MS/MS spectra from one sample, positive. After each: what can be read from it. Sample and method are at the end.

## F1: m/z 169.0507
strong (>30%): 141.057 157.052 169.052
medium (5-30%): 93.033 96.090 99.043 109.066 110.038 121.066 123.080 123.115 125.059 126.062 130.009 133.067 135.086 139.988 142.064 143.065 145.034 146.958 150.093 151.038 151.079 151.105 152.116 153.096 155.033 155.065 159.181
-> Tentative composition C8H9O4+. Retention 1.9 min.

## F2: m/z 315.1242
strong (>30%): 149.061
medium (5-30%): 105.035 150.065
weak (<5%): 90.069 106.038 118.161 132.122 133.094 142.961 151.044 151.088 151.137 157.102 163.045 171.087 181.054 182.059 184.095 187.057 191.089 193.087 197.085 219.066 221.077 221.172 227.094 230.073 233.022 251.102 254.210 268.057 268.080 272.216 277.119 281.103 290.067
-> [M+H]+ of C18H18O5; probably Diethylene glycol dibenzoate, O=C(OCCOCCOC(=O)c1ccccc1)c1ccccc1 or a near isomer. (p = 0.85). Retention 2.0 min.
Candidates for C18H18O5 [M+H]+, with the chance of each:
- Diethylene glycol dibenzoate, O=C(OCCOCCOC(=O)c1ccccc1)c1ccccc1 0.40
- something else 0.60

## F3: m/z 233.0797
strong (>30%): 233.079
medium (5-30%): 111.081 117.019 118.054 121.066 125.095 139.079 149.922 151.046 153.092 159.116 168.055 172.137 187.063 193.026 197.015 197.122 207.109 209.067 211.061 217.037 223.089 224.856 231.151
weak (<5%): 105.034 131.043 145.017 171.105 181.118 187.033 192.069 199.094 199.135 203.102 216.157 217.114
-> Tentative composition C11H14NaO4+. Another ion of the same compound would help confirm this. Retention 2.0 min.

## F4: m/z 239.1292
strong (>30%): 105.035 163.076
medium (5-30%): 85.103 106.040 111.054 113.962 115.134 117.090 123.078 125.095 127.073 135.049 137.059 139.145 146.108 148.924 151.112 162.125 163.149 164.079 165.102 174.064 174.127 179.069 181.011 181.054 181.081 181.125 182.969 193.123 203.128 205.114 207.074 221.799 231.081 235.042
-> C13H19O4+; most likely C13H18O4 as [M+H]+. No structure assigned. Retention 2.0 min.

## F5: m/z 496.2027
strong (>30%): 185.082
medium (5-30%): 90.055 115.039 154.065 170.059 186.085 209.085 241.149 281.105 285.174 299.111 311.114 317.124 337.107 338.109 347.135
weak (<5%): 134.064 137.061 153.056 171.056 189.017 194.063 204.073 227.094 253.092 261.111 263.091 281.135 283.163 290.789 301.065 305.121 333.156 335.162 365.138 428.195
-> Tentatively Kelampayoside A, COc1cc(OC2OC(COC3OCC(O)(CO)C3O)C(O)C(O)C2O)cc(OC)c1OC or a related isomer (C20H30O13, [M+NH4]+). (p = 0.57). Retention 2.0 min.
Candidates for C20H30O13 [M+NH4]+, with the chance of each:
- COc1cc(OC2OC(COC3OCC(O)C(O)C3O)C(O)C(O)C2O)cc(OC)c1OC 0.13
- Kelampayoside A, COc1cc(OC2OC(COC3OCC(O)(CO)C3O)C(O)C(O)C2O)cc(OC)c1OC 0.04
- something else 0.83

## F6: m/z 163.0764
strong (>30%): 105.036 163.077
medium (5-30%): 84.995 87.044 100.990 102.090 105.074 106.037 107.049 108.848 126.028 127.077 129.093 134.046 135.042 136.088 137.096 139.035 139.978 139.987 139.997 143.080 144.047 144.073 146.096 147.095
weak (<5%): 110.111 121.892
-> Composition C10H11O2+; not identified further. This scan alone may not settle the call. Some main peaks are unassigned, so the spectrum may be mixed. Retention 2.0 min.

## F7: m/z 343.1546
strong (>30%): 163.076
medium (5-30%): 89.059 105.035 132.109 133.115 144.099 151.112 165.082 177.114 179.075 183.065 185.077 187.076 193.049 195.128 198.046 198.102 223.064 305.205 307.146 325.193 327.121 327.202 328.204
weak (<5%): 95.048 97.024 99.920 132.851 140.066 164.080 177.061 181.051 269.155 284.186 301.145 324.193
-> [M+H]+ of C20H22O5; probably Di(propylene glycol) dibenzoate, CC(COCC(C)OC(=O)c1ccccc1)OC(=O)c1ccccc1 or a near isomer. (p = 0.74). Retention 2.0 min.
Candidates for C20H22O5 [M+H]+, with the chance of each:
- Di(propylene glycol) dibenzoate, CC(COCC(C)OC(=O)c1ccccc1)OC(=O)c1ccccc1 0.43
- 3-(3-benzoyloxypropoxy)propyl benzoate, O=C(OCCCOCCCOC(=O)c1ccccc1)c1ccccc1 0.05
- 2-(2-benzoyloxypropoxy)propyl benzoate, CC(COC(=O)c1ccccc1)OCC(C)OC(=O)c1ccccc1 0.05
- something else 0.47

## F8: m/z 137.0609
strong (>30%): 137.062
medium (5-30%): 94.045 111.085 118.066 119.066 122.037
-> Tentative composition C8H9O2+. This scan alone may not settle the call. Retention 2.1 min.

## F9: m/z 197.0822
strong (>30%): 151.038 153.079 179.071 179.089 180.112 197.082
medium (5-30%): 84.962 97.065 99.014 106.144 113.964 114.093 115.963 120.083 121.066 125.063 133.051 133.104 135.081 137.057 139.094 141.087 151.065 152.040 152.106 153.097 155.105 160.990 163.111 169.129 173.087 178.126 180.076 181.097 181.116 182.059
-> Tentative composition C10H13O4+. Some main peaks are unassigned, so the spectrum may be mixed. Retention 2.1 min.

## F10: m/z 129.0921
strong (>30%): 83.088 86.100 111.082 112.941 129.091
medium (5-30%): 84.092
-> C7H13O2+; most likely C7H12O2 as [M+H]+. No structure assigned. (p = 0.86). Retention 2.1 min.
Candidates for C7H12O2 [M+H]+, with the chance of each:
- 5-propyloxolan-2-one, CCCC1CCC(=O)O1 0.26
- 5-hydroxy-4-methylhex-3-enal, CC(=CCC=O)C(C)O 0.07
- 3,4-dimethyloxan-2-one, CC1CCOC(=O)C1C 0.05
- something else 0.62

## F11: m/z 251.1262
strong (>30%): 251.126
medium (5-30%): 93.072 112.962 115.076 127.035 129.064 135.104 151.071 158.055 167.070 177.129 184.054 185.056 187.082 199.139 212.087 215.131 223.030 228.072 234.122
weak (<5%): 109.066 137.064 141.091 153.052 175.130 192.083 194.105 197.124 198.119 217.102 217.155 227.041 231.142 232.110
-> Tentative composition C12H20NaO4+. Another ion of the same compound would help confirm this. Retention 2.1 min.

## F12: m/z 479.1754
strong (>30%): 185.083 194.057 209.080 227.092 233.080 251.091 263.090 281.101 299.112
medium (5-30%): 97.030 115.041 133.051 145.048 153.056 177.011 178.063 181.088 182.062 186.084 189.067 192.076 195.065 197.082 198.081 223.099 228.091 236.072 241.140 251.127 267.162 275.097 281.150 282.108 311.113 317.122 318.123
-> Tentatively Kelampayoside A, COc1cc(OC2OC(COC3OCC(O)(CO)C3O)C(O)C(O)C2O)cc(OC)c1OC or a related isomer (C20H30O13, [M+H]+). (p = 0.57). Retention 2.2 min.
Candidates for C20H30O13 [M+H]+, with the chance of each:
- Kelampayoside A, COc1cc(OC2OC(COC3OCC(O)(CO)C3O)C(O)C(O)C2O)cc(OC)c1OC 0.10
- COc1cc(OC2OC(COC3OCC(O)C(O)C3O)C(O)C(O)C2O)cc(OC)c1OC 0.06
- something else 0.84

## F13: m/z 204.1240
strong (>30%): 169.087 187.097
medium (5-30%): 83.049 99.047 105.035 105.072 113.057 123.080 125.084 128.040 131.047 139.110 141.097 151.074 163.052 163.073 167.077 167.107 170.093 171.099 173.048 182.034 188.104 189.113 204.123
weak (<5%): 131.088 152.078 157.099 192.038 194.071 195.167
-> C9H18NO4+; most likely C9H14O4 as [M+NH4]+. No structure assigned. This scan alone may not settle the call. (p = 0.92). Retention 2.2 min.

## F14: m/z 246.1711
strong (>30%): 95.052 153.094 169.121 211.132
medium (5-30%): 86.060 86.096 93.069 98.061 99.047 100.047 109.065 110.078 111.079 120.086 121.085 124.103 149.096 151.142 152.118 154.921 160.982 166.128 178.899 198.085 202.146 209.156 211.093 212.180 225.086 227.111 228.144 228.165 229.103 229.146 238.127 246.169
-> Tentative composition C12H24NO4+. Retention 2.2 min.

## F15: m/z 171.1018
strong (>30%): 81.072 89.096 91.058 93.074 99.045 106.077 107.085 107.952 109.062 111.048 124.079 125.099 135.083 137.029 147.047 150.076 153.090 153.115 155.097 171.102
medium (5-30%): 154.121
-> Tentative composition C9H15O3+. This scan alone may not settle the call. Retention 2.2 min.

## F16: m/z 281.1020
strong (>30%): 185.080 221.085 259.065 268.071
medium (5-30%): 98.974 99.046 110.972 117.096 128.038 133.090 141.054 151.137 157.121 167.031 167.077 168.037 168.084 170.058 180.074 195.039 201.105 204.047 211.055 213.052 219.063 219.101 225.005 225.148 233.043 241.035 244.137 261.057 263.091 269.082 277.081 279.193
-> Mass differences fit H2O to 263.091. Low-mass fragments fit 99.046 C5H7O2+. Retention 2.2 min.

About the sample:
Source: Homo sapiens
Acquired on: maXis
Preparation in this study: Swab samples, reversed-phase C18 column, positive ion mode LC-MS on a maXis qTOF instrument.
Material: skin swab, hand
Method: C18 column, positive mode, maXis
Dataset: Surferbiome Morocco
Tags: surferbiome, americangut
